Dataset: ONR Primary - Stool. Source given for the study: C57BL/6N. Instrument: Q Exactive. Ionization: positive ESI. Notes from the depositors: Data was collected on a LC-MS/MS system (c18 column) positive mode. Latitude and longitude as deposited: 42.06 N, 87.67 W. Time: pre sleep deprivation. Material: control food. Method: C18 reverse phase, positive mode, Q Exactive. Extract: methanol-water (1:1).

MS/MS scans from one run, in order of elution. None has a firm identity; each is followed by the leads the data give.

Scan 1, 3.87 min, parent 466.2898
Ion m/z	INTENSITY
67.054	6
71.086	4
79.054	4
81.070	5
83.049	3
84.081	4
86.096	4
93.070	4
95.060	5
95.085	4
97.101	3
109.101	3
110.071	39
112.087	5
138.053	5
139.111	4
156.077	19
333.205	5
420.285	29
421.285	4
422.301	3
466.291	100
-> Ion formula probably C24H40N3O6+.
Assigned peaks: 466.291 C24H40N3O6+ (precursor); 422.301 C23H40N3O4+ loss of CO2; 420.285 C23H38N3O4+ loss of CH2O2; 333.205 C18H27N3O3+•; 156.077 C6H10N3O2+; 139.111 C9H15O+; 112.087 C5H10N3+; 110.071 C5H8N3+; 109.101 C8H13+; 97.101 C7H13+; 95.085 C7H11+; 95.060 C5H7N2+; 93.070 C7H9+; 86.096 C5H12N+; 84.081 C5H10N+; 83.049 C5H7O+; 81.070 C6H9+; 79.054 C6H7+; 71.086 C5H11+; 67.054 C5H7+

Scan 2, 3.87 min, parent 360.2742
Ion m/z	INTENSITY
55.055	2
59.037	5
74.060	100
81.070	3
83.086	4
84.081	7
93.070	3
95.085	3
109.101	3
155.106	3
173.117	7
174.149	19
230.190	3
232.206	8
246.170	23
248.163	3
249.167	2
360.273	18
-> Ion formula probably C19H38NO5+. A better scan would help confirm this.
Assigned peaks: 360.273 C19H38NO5+ (precursor); 246.170 C12H24NO4+; 232.206 C16H26N+; 174.149 C9H20NO2+; 173.117 C9H17O3+; 84.081 C5H10N+; 74.060 C3H8NO+

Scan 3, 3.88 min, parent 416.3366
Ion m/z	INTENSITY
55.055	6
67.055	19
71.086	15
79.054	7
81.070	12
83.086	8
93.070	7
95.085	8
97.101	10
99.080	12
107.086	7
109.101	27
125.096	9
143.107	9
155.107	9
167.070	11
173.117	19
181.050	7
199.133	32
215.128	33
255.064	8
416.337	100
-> Ion formula probably C23H46NO5+. A better scan would help confirm this.
Assigned peaks: 416.337 C23H46NO5+ (precursor); 215.128 C11H19O4+; 199.133 C11H19O3+; 173.117 C9H17O3+; 167.070 C9H11O3+; 155.107 C9H15O2+; 143.107 C8H15O2+; 125.096 C8H13O+; 109.101 C8H13+; 107.086 C8H11+; 99.080 C6H11O+; 97.101 C7H13+; 95.085 C7H11+; 93.070 C7H9+; 83.086 C6H11+; 81.070 C6H9+; 79.054 C6H7+; 71.086 C5H11+; 67.055 C5H7+; 55.055 C4H7+

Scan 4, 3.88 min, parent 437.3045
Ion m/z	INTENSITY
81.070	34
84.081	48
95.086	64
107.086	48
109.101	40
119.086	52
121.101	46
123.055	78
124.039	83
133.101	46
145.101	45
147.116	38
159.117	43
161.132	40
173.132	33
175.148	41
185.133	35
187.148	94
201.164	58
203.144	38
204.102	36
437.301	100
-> By mass alone: 173.132 C13H17+, 161.132 C12H17+, 159.117 C12H15+, 147.116 C11H15+, 145.101 C11H13+, 133.101 C10H13+, 124.039 C6H6NO2+, 123.055 C6H7N2O+, 121.101 C9H13+, 119.086 C9H11+, 109.101 C8H13+, 107.086 C8H11+, 95.086 C7H11+, 84.081 C5H10N+, 81.070 C6H9+. Commonly read as 84.081 (lysine or pipecolate immonium), though other structures fit. Ranked ion formulas (unconfirmed): C21H45N2O5S+ 0.09.

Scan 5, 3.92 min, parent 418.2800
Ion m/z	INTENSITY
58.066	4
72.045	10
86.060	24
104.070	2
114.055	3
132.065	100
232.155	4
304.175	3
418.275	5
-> Ion formula probably C21H40NO7+. A better scan would help confirm this.
Assigned peaks: 418.275 C21H40NO7+ (precursor); 132.065 C5H10NO3+; 86.060 C4H8NO+; 72.045 C3H6NO+

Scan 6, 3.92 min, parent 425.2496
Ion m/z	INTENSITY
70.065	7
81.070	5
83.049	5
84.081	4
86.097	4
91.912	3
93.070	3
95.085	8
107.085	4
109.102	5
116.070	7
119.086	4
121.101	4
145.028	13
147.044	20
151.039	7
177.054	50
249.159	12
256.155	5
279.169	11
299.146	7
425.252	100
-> By mass alone: 121.101 C9H13+, 119.086 C9H11+, 116.070 C5H10NO2+, 109.102 C8H13+, 107.085 C8H11+, 95.085 C7H11+, 93.070 C7H9+, 86.097 C5H12N+, 84.081 C5H10N+, 83.049 C5H7O+, 81.070 C6H9+, 70.065 C4H8N+.

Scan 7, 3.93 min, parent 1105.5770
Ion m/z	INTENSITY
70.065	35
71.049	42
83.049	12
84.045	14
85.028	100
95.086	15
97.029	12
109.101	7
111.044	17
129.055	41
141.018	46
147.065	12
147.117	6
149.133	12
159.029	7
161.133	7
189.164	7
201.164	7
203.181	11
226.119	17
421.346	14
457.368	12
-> By mass alone: 161.133 C12H17+, 149.133 C11H17+, 147.117 C11H15+, 147.065 C6H11O4+, 141.018 C6H5O4+, 129.055 C6H9O3+, 111.044 C6H7O2+, 109.101 C8H13+, 97.029 C5H5O2+, 95.086 C7H11+, 85.028 C4H5O2+, 84.045 C4H6NO+, 83.049 C5H7O+, 71.049 C4H7O+, 70.065 C4H8N+. Commonly read as 70.065 (proline immonium), though other structures fit.

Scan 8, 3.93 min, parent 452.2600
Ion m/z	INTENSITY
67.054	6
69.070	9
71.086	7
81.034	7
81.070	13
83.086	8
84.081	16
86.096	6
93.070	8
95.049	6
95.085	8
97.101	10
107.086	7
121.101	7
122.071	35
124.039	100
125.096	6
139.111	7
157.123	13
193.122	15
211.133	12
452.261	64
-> By mass alone: 157.123 C9H17O2+, 125.096 C8H13O+, 124.039 C6H6NO2+, 122.071 C6H8N3+, 121.101 C9H13+, 107.086 C8H11+, 97.101 C7H13+, 95.085 C7H11+, 95.049 C6H7O+, 93.070 C7H9+, 86.096 C5H12N+, 84.081 C5H10N+, 83.086 C6H11+, 81.070 C6H9+, 81.034 C5H5O+, 71.086 C5H11+, 69.070 C5H9+, 67.054 C5H7+. Commonly read as 84.081 (lysine or pipecolate immonium), though other structures fit.

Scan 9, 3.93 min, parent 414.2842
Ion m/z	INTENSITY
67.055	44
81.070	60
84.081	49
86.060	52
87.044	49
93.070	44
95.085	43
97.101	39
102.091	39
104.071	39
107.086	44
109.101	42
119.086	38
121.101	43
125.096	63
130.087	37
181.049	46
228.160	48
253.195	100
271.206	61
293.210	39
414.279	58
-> Ion formula probably C22H40NO6+. Another ion of the same compound would help confirm this.
Assigned peaks: 293.210 C18H29O3+; 271.206 C19H27O+; 253.195 C19H25+; 228.160 C12H22NO3+; 181.049 C9H9O4+; 130.087 C6H12NO2+; 125.096 C8H13O+; 121.101 C9H13+; 119.086 C9H11+; 109.101 C8H13+; 107.086 C8H11+; 104.071 C4H10NO2+; 102.091 C5H12NO+; 97.101 C7H13+; 95.085 C7H11+; 93.070 C7H9+; 87.044 C4H7O2+; 86.060 C4H8NO+; 84.081 C5H10N+; 81.070 C6H9+; 67.055 C5H7+

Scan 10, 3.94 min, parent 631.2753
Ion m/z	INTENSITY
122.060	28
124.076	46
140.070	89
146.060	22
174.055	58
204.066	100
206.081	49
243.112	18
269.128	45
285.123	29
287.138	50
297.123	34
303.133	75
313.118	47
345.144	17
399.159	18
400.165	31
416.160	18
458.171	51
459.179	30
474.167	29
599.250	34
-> Tentatively C=CC1=C(C)C(=Cc2[nH]c(C3c4[nH]c(CC5NC(=O)C(C)=C5CCO)c(C)c4C(=O)C3C(=O)OC)c(CCC(=O)O)c2C)NC1=O or a related isomer (C34H38N4O8, [M+H]+). Class: Tetrapyrroles and derivatives.
Assigned peaks: 599.250 C33H35N4O7+ loss of CH4O; 458.171 C26H24N3O5+; 416.160 C24H22N3O4+; 400.165 C24H22N3O3+; 399.159 C26H23O4+; 345.144 C18H21N2O5+; 313.118 C17H17N2O4+; 303.133 C16H19N2O4+; 297.123 C17H17N2O3+; 287.138 C16H19N2O3+; 285.123 C16H17N2O3+; 269.128 C16H17N2O2+; 243.112 C14H15N2O2+; 206.081 C11H12NO3+; 204.066 C11H10NO3+; 174.055 C10H8NO2+; 146.060 C9H8NO+; 140.070 C7H10NO2+; 124.076 C7H10NO+; 122.060 C7H8NO+
Ranked candidates for C34H38N4O8 [M+H]+: C=CC1=C(C)C(=Cc2[nH]c(C3c4[nH]c(CC5NC(=O)C(C)=C5CCO)c(C)c4C(=O)C3C(=O)OC)c(CCC(=O)O)c2C)NC1=O, p=40%; C=CC1=C(C)C(c2[nH]c(C3c4[nH]c(Cc5[nH]c(C=O)c(C)c5CCO)c(C)c4C(=O)C3C(=O)OC)c(CCC(=O)O)c2C)NC1=O, p=3%; not listed, p=57%

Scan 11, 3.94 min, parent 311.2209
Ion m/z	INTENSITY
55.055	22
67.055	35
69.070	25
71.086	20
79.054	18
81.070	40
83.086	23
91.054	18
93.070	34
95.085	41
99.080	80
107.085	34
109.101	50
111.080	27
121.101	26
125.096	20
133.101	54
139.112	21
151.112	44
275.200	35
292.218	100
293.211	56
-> Ion formula C18H31O4+; adduct and structure open.
Assigned peaks: 293.211 C18H29O3+ loss of H2O; 275.200 C18H27O2+ loss of 2 H2O; 151.112 C10H15O+; 139.112 C9H15O+; 133.101 C10H13+; 125.096 C8H13O+; 121.101 C9H13+; 111.080 C7H11O+; 109.101 C8H13+; 107.085 C8H11+; 99.080 C6H11O+; 95.085 C7H11+; 93.070 C7H9+; 91.054 C7H7+; 83.086 C6H11+; 81.070 C6H9+; 79.054 C6H7+; 71.086 C5H11+; 69.070 C5H9+; 67.055 C5H7+; 55.055 C4H7+

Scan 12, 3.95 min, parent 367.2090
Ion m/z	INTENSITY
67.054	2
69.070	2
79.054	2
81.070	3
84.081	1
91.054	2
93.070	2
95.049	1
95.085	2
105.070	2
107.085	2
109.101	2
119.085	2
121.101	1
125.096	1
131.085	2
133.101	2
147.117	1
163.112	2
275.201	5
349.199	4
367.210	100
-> Neutral losses: H2O to 349.199. By mass alone: 163.112 C11H15O+, 147.117 C11H15+, 133.101 C10H13+, 131.085 C10H11+, 125.096 C8H13O+, 121.101 C9H13+, 119.085 C9H11+, 109.101 C8H13+, 107.085 C8H11+, 105.070 C8H9+, 95.085 C7H11+, 95.049 C6H7O+, 93.070 C7H9+, 91.054 C7H7+, 84.081 C5H10N+, 81.070 C6H9+, 79.054 C6H7+, 69.070 C5H9+, 67.054 C5H7+. Commonly read as 91.054 (benzyl or tropylium), 84.081 (lysine or pipecolate immonium), though other structures fit.

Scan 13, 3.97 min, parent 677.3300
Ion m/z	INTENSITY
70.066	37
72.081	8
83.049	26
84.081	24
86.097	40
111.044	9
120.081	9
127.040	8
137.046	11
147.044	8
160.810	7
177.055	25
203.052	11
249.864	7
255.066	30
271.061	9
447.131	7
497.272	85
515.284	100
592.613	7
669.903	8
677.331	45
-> By mass alone: 137.046 C5H5N4O+, 111.044 C6H7O2+, 86.097 C5H12N+, 84.081 C5H10N+, 83.049 C5H7O+, 72.081 C4H10N+, 70.066 C4H8N+. Commonly read as 86.097 (leucine or isoleucine immonium), 84.081 (lysine or pipecolate immonium), 70.066 (proline immonium), though other structures fit.

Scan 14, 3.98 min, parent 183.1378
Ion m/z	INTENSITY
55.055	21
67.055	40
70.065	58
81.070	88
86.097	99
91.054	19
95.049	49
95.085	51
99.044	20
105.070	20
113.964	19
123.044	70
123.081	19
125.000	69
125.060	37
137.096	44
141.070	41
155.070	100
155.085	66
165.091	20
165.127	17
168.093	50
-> Neutral losses: H2O to 165.127, C2H6O to 137.096. By mass alone: 165.127 C11H17O+, 137.096 C9H13O+, 125.060 C7H9O2+, 123.081 C8H11O+, 99.044 C5H7O2+, 95.085 C7H11+, 95.049 C6H7O+, 81.070 C6H9+, 67.055 C5H7+, 55.055 C4H7+.

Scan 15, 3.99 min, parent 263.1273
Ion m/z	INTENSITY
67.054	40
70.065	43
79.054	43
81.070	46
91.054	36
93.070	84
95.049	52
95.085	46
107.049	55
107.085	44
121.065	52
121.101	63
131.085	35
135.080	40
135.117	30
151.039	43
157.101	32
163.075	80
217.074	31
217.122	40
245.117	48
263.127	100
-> Neutral losses: H2O to 245.117, CH2O2 to 217.122, C5H8O4 to 131.085. By mass alone: 157.101 C12H13+, 135.117 C10H15+, 135.080 C9H11O+, 131.085 C10H11+, 121.101 C9H13+, 121.065 C8H9O+, 107.085 C8H11+, 107.049 C7H7O+, 95.085 C7H11+, 95.049 C6H7O+, 93.070 C7H9+, 91.054 C7H7+, 81.070 C6H9+, 79.054 C6H7+, 70.065 C4H8N+, 67.054 C5H7+. Commonly read as 91.054 (benzyl or tropylium), 70.065 (proline immonium), though other structures fit.

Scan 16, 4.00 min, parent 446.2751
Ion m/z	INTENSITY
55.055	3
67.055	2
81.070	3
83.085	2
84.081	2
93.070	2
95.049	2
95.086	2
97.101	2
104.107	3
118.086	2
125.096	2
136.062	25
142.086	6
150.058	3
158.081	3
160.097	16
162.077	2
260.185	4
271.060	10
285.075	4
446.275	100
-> Ion formula probably C23H36N5O4+. Another ion of the same compound would help confirm this.
Assigned peaks: 446.275 C23H36N5O4+ (precursor); 260.185 C13H26NO4+; 162.077 C7H8N5+; 160.097 C7H14NO3+; 158.081 C7H12NO3+; 142.086 C7H12NO2+; 136.062 C5H6N5+; 125.096 C8H13O+; 118.086 C5H12NO2+; 104.107 C5H14NO+; 97.101 C7H13+; 95.086 C7H11+; 95.049 C6H7O+; 93.070 C7H9+; 84.081 C5H10N+; 83.085 C6H11+; 81.070 C6H9+; 67.055 C5H7+; 55.055 C4H7+

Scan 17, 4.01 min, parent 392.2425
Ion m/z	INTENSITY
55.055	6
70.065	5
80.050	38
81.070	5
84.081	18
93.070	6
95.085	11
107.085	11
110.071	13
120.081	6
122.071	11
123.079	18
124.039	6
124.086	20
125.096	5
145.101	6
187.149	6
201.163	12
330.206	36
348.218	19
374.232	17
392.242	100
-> Ion formula probably C22H34NO5+. A better scan would help confirm this.
Assigned peaks: 392.242 C22H34NO5+ (precursor); 374.232 C22H32NO4+ loss of H2O; 330.206 C20H28NO3+ loss of C2H6O2; 201.163 C15H21+; 187.149 C14H19+; 145.101 C11H13+; 125.096 C8H13O+; 124.039 C6H6NO2+; 120.081 C8H10N+; 107.085 C8H11+; 95.085 C7H11+; 93.070 C7H9+; 84.081 C5H10N+; 81.070 C6H9+; 80.050 C5H6N+; 70.065 C4H8N+; 55.055 C4H7+

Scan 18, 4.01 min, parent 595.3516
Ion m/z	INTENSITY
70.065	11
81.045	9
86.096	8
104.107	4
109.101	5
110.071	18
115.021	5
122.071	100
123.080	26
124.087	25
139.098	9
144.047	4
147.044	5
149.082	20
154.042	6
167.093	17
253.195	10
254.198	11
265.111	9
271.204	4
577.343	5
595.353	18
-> By mass alone: 149.082 C7H9N4+, 139.098 C6H11N4+, 124.087 C6H10N3+, 122.071 C6H8N3+, 110.071 C5H8N3+, 86.096 C5H12N+, 81.045 C4H5N2+, 70.065 C4H8N+. Commonly read as 110.071 (histidine immonium), though other structures fit.

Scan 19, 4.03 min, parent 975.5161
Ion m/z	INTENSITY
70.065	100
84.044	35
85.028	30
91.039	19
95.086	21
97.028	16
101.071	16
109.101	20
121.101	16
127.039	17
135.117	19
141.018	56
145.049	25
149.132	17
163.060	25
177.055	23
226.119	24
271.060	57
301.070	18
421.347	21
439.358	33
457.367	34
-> By mass alone: 163.060 C6H11O5+, 149.132 C11H17+, 141.018 C6H5O4+, 135.117 C10H15+, 127.039 C6H7O3+, 121.101 C9H13+, 109.101 C8H13+, 101.071 C4H9N2O+, 97.028 C5H5O2+, 95.086 C7H11+, 91.039 C3H7O3+, 85.028 C4H5O2+, 84.044 C4H6NO+, 70.065 C4H8N+. Commonly read as 163.060 (hexose oxonium), 84.044 (glutamate or glutamine fragment), 70.065 (proline immonium), though other structures fit.

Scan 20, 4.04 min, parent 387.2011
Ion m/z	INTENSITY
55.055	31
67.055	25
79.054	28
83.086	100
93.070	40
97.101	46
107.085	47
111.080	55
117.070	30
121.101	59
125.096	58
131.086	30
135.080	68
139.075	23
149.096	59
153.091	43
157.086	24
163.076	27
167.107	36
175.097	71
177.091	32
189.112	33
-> Likely formula C19H30O8 ([M+H]+, ion C19H31O8+).
Assigned peaks: 189.112 C9H17O4+; 177.091 C11H13O2+; 175.097 C8H15O4+; 167.107 C10H15O2+; 163.076 C10H11O2+; 157.086 C8H13O3+; 153.091 C9H13O2+; 149.096 C10H13O+; 139.075 C8H11O2+; 135.080 C9H11O+; 131.086 C10H11+; 125.096 C8H13O+; 121.101 C9H13+; 117.070 C9H9+; 111.080 C7H11O+; 107.085 C8H11+; 97.101 C7H13+; 93.070 C7H9+; 83.086 C6H11+; 79.054 C6H7+; 67.055 C5H7+; 55.055 C4H7+

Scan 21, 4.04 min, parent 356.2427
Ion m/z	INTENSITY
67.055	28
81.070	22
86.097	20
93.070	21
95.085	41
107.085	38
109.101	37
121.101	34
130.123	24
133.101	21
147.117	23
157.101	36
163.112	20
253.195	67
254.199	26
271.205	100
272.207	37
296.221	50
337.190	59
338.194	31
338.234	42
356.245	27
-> Ion formula probably C19H34NO5+.
Assigned peaks: 356.245 C19H34NO5+ (precursor); 296.221 C17H30NO3+ loss of C2H4O2; 163.112 C11H15O+; 157.101 C12H13+; 147.117 C11H15+; 133.101 C10H13+; 130.123 C7H16NO+; 121.101 C9H13+; 109.101 C8H13+; 107.085 C8H11+; 95.085 C7H11+; 93.070 C7H9+; 86.097 C5H12N+; 81.070 C6H9+; 67.055 C5H7+

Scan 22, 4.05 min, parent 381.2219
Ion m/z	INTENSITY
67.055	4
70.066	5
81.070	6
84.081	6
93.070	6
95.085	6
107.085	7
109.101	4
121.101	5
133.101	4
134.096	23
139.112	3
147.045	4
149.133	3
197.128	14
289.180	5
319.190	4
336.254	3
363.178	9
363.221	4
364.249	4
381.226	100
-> By mass alone: 139.112 C9H15O+, 134.096 C9H12N+, 133.101 C10H13+, 121.101 C9H13+, 109.101 C8H13+, 107.085 C8H11+, 95.085 C7H11+, 93.070 C7H9+, 84.081 C5H10N+, 81.070 C6H9+, 70.066 C4H8N+, 67.055 C5H7+. Commonly read as 84.081 (lysine or pipecolate immonium), 70.066 (proline immonium), though other structures fit.
